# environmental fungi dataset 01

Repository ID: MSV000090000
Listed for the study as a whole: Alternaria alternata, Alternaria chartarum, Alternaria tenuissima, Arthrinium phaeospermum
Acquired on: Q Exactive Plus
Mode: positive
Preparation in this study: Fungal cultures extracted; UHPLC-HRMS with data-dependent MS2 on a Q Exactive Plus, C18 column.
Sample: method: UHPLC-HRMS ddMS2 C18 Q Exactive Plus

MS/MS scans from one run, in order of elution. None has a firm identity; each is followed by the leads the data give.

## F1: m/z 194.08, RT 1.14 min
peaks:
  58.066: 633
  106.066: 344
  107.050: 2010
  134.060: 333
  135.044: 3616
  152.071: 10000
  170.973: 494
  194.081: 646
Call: Small ions: 152.071 C8H10NO2+, 107.050 C7H7O+. Formula: undetermined. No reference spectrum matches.

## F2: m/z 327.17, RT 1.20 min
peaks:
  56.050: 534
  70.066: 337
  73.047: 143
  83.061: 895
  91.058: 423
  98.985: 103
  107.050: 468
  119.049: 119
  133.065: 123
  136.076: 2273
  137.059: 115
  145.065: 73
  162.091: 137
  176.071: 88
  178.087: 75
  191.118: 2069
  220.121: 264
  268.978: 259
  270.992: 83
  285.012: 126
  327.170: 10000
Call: Small ions: 162.091 C10H12NO+, 136.076 C8H10NO+, 119.049 C8H7O+, 107.050 C7H7O+, 83.061 C4H7N2+. Formula: undetermined. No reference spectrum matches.

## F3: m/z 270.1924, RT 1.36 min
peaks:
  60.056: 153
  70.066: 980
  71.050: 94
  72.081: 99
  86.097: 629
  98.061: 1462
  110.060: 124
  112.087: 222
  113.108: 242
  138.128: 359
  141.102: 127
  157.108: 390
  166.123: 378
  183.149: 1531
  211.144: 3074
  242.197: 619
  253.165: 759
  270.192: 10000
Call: Small ions: 138.128 C9H16N+, 113.108 C6H13N2+, 112.087 C5H10N3+. Formula: undetermined. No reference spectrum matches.

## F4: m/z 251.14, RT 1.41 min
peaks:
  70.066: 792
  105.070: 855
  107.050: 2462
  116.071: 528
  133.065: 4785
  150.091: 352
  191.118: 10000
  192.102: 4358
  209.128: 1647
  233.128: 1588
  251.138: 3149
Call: Small ions: 116.071 C5H10NO2+, 107.050 C7H7O+, 105.070 C8H9+. Formula: undetermined. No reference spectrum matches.

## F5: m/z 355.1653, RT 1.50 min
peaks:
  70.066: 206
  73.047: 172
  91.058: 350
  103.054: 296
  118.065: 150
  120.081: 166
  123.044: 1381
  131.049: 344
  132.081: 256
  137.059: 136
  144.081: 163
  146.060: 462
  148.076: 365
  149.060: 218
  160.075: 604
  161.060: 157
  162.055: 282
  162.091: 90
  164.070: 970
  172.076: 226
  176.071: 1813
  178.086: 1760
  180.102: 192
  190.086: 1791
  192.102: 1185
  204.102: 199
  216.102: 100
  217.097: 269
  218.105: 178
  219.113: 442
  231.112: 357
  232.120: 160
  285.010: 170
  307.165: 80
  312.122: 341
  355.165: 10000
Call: The ion at 178.086 would be the monomer if this is a proton-bound dimer. Small ions: 148.076 C9H10NO+, 146.060 C9H8NO+, 144.081 C10H10N+, 132.081 C9H10N+, 123.044 C7H7O2+, 120.081 C8H10N+, 118.065 C8H8N+, 103.054 C8H7+. Formula: undetermined. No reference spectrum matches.

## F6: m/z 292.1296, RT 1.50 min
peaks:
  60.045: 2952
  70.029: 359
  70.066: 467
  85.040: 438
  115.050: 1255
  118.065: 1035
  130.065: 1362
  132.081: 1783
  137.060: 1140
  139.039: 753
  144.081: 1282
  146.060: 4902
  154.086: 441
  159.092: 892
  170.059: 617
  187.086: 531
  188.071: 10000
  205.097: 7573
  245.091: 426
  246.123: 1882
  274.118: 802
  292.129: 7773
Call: Small ions: 159.092 C10H11N2+, 144.081 C10H10N+, 139.039 C7H7O3+, 132.081 C9H10N+, 130.065 C9H8N+, 118.065 C8H8N+, 115.050 C4H7N2O2+. Formula: undetermined. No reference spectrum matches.

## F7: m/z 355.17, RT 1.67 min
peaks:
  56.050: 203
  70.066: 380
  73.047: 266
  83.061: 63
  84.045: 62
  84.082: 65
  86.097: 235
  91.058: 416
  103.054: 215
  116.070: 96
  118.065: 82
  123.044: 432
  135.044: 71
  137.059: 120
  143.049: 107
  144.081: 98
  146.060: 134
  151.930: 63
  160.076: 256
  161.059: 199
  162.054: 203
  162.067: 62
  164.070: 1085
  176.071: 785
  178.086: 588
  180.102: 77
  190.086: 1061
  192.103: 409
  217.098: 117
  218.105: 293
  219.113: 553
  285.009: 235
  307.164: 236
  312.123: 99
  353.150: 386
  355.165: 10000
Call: The ion at 178.086 would be the monomer if this is a proton-bound dimer. Small ions: 160.076 C10H10NO+, 146.060 C9H8NO+, 144.081 C10H10N+, 143.049 C10H7O+, 123.044 C7H7O2+, 103.054 C8H7+, 86.097 C5H12N+, 70.066 C4H8N+. Formula: undetermined. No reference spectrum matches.

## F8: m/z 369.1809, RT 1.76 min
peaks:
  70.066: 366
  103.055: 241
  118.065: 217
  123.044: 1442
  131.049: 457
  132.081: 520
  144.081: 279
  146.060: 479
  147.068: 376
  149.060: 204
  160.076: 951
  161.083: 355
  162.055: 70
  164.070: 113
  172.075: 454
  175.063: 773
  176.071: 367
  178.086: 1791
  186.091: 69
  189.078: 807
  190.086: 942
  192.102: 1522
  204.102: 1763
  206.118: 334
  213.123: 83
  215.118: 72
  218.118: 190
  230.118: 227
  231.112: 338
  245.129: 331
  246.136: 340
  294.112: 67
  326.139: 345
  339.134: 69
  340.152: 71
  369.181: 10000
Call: Small ions: 160.076 C10H10NO+, 146.060 C9H8NO+, 144.081 C10H10N+, 132.081 C9H10N+, 131.049 C9H7O+, 123.044 C7H7O2+, 118.065 C8H8N+, 103.055 C8H7+. Formula: undetermined. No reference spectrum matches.

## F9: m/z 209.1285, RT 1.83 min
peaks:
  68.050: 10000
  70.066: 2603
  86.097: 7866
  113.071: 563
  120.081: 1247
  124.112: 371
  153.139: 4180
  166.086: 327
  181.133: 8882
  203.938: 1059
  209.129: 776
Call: Small ions: 153.139 C9H17N2+, 120.081 C8H10N+, 113.071 C5H9N2O+, 86.097 C5H12N+. Formula: undetermined. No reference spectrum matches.

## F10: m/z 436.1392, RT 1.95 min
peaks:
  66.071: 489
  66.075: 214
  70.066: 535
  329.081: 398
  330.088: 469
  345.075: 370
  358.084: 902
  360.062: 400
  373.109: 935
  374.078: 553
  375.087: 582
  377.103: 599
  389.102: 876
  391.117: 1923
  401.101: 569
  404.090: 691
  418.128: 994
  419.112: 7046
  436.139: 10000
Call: Small ions: 70.066 C4H8N+. Formula: undetermined. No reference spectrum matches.

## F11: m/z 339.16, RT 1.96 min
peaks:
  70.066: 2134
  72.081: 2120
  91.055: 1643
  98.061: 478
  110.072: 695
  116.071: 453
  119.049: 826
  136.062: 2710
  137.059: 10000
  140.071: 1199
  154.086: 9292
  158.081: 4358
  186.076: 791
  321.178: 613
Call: Small ions: 158.081 C7H12NO3+, 154.086 C8H12NO2+, 140.071 C7H10NO2+, 136.062 C5H6N5+, 110.072 C5H8N3+, 91.055 C7H7+. Formula: undetermined. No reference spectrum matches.

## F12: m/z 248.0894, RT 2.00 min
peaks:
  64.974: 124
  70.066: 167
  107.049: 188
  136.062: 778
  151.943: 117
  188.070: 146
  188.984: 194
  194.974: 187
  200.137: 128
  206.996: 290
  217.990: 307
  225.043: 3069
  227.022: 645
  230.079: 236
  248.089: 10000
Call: Likely siloxane background ion.

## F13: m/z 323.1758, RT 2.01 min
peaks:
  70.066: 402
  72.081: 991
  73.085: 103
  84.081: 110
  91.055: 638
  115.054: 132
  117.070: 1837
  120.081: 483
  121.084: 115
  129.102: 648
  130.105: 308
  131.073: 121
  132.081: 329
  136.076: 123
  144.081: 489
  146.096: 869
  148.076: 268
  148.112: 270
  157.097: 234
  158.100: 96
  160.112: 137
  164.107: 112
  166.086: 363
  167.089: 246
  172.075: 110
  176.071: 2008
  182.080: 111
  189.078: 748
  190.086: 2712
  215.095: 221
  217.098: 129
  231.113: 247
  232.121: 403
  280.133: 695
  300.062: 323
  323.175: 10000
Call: Small ions: 148.112 C10H14N+, 146.096 C10H12N+, 144.081 C10H10N+, 132.081 C9H10N+, 129.102 C6H13N2O+, 120.081 C8H10N+, 117.070 C9H9+, 91.055 C7H7+. Formula: undetermined. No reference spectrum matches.

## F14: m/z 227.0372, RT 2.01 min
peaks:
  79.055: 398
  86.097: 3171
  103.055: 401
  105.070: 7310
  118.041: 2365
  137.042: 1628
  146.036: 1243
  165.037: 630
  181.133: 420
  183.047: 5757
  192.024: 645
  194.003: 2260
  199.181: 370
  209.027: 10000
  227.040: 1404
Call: Small ions: 105.070 C8H9+. Formula: undetermined. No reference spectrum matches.

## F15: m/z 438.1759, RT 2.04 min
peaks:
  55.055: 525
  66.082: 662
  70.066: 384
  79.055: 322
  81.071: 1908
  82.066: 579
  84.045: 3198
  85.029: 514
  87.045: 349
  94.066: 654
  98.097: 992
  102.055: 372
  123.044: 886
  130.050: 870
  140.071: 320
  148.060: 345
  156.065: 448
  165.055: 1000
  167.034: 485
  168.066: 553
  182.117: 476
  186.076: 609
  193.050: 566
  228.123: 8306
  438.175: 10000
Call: Small ions: 168.066 C8H10NO3+, 130.050 C5H8NO3+, 123.044 C7H7O2+, 98.097 C6H12N+, 94.066 C6H8N+, 84.045 C4H6NO+, 82.066 C5H8N+, 81.071 C6H9+. Formula: undetermined. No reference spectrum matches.

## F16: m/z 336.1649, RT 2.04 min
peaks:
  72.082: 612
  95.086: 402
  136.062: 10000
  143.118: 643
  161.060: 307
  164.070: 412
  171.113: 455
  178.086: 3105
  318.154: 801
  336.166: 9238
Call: Small ions: 143.118 C7H15N2O+, 136.062 C5H6N5+. Formula: undetermined. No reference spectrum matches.
